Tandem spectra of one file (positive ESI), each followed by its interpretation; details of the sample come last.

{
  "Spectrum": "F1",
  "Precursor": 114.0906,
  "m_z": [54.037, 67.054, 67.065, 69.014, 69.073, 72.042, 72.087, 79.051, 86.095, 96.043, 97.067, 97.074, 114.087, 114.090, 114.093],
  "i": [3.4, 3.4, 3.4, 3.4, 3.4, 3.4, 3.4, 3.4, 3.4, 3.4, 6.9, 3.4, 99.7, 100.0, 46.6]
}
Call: Composition C6H12NO+; not identified further. A better scan would help confirm this. It comes off at 1084 s.

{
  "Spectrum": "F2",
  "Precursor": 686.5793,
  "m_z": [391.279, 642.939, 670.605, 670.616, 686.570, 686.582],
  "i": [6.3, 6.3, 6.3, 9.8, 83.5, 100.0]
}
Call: Likely inorganic or metal-containing ion. It comes off at 873 s.

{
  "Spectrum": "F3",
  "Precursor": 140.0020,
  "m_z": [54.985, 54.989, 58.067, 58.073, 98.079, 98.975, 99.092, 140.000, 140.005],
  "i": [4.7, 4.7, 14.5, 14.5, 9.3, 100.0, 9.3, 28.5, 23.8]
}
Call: Likely inorganic or metal-containing ion. It comes off at 1090 s.

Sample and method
Organism: Homo sapiens
Preparation in this study: Plasma lipid extraction; UPLC (ACQUITY H-Class) coupled to TripleTOF 5600 mass spectrometer.
Study design: Plasma lipidomics of women with cervical intraepithelial neoplasia grades 1 and 2/3, cervical cancer, and healthy controls. The study asks how plasma lipids change along progression from normal to precancer to cancer.
Material: plasma
Title: Comparable plasma lipid changes in patients with high-grade cervical intraepithelial neoplasia and patients with cervical cancer
MassIVE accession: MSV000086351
